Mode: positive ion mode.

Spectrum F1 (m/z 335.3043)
[122.0828,86];
[135.0909,81] C8H11N2+;
[139.0845,113];
[149.1068,86] C9H13N2+;
[254.9127,64];
[256.2659,74];
[317.2942,1000] C21H37N2+;
[318.2981,260];
[319.3141,66];
[335.3044,696] C21H39N2O+ precursor
Call: Ion formula probably C21H39N2O+. This scan alone may not settle the call. Estimated probability 0.81. Elutes at 677 s.
Ranked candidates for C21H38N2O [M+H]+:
1-(1H-imidazol-2-yl)-2-tetradecylcyclobutan-1-ol, CCCCCCCCCCCCCCC1CCC1(O)c1ncc[nH]1: 0.10
1-(1H-imidazol-5-yl)-2-tetradecylcyclobutan-1-ol, CCCCCCCCCCCCCCC1CCC1(O)c1cnc[nH]1: 0.06
other: 0.84

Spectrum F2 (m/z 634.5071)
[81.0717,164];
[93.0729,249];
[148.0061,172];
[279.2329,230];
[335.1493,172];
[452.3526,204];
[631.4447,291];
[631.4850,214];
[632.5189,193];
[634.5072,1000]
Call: Ion formula probably C38H68NO6+. This scan alone may not settle the call. Elutes at 678 s.

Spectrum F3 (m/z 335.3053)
[135.0938,108];
[147.0619,53];
[149.1075,46] C9H13N2+;
[235.8919,48];
[281.2635,46];
[317.2922,612] C21H37N2+;
[318.2984,94];
[333.2709,51];
[333.3349,48];
[335.3040,1000] C21H39N2O+ precursor
Call: Ion formula probably C21H39N2O+. Estimated probability 0.83. Elutes at 679 s.
Ranked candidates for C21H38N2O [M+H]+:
1-(1H-imidazol-2-yl)-2-tetradecylcyclobutan-1-ol, CCCCCCCCCCCCCCC1CCC1(O)c1ncc[nH]1: 0.14
1-(1H-imidazol-5-yl)-2-tetradecylcyclobutan-1-ol, CCCCCCCCCCCCCCC1CCC1(O)c1cnc[nH]1: 0.08
other: 0.78

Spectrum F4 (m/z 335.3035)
[124.0933,51];
[135.0901,103];
[136.0980,51];
[137.1092,83];
[177.1329,76];
[317.2963,770] C21H37N2+;
[318.2949,303];
[329.2883,54];
[333.2808,71];
[335.3037,1000] C21H39N2O+ precursor
Call: Ion formula probably C21H39N2O+. This scan alone may not settle the call. Estimated probability 0.81. Elutes at 680 s.
Ranked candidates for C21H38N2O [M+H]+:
1-(1H-imidazol-2-yl)-2-tetradecylcyclobutan-1-ol, CCCCCCCCCCCCCCC1CCC1(O)c1ncc[nH]1: 0.10
1-(1H-imidazol-5-yl)-2-tetradecylcyclobutan-1-ol, CCCCCCCCCCCCCCC1CCC1(O)c1cnc[nH]1: 0.06
other: 0.84

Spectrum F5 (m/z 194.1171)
[121.1031,48];
[134.0662,44];
[135.0443,327] C8H7O2+;
[136.0506,37];
[151.0874,72];
[153.0788,35];
[177.1225,46];
[194.1174,1000] C11H16NO2+ precursor
Call: Likely formula C11H15NO2 ([M+H]+, ion C11H16NO2+). Estimated probability 0.89. Elutes at 681 s.
Ranked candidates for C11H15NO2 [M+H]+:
CNC(C)Cc1cccc(C(=O)O)c1 (in silico): 0.05
1,3-Benzodioxolylbutanamine, CCC(N)Cc1ccc2c(c1)OCO2: 0.04
N-(1,3-benzodioxol-5-ylmethyl)propan-2-amine, CC(C)NCc1ccc2c(c1)OCO2: 0.03
other: 0.88

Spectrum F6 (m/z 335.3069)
[81.0725,37];
[97.0768,37] C5H9N2+;
[123.0924,110] C7H11N2+;
[124.0921,37];
[317.2946,714] C21H37N2+;
[318.2979,127];
[329.2408,48];
[333.1226,47];
[333.1941,57];
[335.3036,1000] C21H39N2O+ precursor
Call: Ion formula probably C21H39N2O+. This scan alone may not settle the call. Estimated probability 0.81. Elutes at 681 s.
Ranked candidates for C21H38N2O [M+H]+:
1-(1H-imidazol-2-yl)-2-tetradecylcyclobutan-1-ol, CCCCCCCCCCCCCCC1CCC1(O)c1ncc[nH]1: 0.10
1-(1H-imidazol-5-yl)-2-tetradecylcyclobutan-1-ol, CCCCCCCCCCCCCCC1CCC1(O)c1cnc[nH]1: 0.06
other: 0.84

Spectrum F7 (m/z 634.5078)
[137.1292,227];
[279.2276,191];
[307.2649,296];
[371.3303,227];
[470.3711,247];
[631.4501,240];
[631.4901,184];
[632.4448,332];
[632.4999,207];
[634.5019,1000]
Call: Ion formula probably C38H68NO6+. This scan alone may not settle the call. Elutes at 682 s.

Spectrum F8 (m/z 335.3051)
[122.0849,247];
[133.0735,77];
[135.0923,213] C8H11N2+;
[139.0835,73];
[163.1234,75] C10H15N2+;
[170.8573,77];
[302.2800,153];
[317.2968,1000] C21H37N2+;
[318.2918,167];
[335.3028,876] C21H39N2O+ precursor
Call: Likely formula C21H38N2O ([M+H]+, ion C21H39N2O+). Estimated probability 0.88. Elutes at 682 s.

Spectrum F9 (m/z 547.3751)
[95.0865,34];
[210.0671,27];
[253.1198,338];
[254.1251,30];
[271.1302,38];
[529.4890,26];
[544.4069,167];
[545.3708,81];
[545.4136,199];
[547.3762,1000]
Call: By mass alone: 95.0865 C7H11+. Elutes at 683 s.

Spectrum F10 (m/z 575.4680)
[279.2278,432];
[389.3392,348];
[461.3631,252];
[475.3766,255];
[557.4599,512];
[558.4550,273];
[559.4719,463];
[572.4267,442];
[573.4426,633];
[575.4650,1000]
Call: Ion formula probably C36H63O5+. This scan alone may not settle the call. Elutes at 683 s.

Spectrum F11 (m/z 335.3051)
[121.0733,87];
[122.0875,289];
[123.0932,96];
[135.0946,151];
[149.1110,100];
[158.0939,84];
[317.2935,1000] C21H37N2+;
[318.3016,341];
[333.3317,135];
[335.3055,678] C21H39N2O+ precursor
Call: Ion formula probably C21H39N2O+. This scan alone may not settle the call. Estimated probability 0.81. Elutes at 683 s.
Ranked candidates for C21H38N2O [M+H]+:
1-(1H-imidazol-2-yl)-2-tetradecylcyclobutan-1-ol, CCCCCCCCCCCCCCC1CCC1(O)c1ncc[nH]1: 0.10
1-(1H-imidazol-5-yl)-2-tetradecylcyclobutan-1-ol, CCCCCCCCCCCCCCC1CCC1(O)c1cnc[nH]1: 0.06
other: 0.84

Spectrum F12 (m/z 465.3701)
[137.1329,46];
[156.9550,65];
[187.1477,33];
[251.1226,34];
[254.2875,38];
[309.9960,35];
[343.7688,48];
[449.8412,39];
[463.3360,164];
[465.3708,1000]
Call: By mass alone: 137.1329 C10H17+. Elutes at 683 s.

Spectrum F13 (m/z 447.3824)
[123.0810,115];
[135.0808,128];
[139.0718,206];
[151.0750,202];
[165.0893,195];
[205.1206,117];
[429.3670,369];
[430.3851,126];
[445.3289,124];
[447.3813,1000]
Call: Ion formula probably C29H51O3+. Elutes at 684 s.

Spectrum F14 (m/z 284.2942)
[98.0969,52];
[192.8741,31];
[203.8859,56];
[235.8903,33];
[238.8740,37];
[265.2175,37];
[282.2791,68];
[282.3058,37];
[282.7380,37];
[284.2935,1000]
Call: Composition C18H38NO+; not identified further. Elutes at 684 s.

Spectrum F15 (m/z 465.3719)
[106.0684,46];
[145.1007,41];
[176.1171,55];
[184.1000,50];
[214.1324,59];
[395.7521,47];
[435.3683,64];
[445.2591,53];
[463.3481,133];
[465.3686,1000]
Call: By mass alone: 145.1007 C11H13+. Elutes at 684 s.

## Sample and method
Sample origin: Mus musculus
MS platform: maXis
Preparation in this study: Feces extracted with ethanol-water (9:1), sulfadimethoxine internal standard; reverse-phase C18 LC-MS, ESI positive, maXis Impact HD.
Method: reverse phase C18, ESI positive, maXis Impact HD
Strain: FVB
Time: 5 months
Extract: ethanol-water (9:1)
Health: NASH driven HCC, TGFbrko
Material: feces
Treatment: high-fat diet
Antibiotics: none
Study: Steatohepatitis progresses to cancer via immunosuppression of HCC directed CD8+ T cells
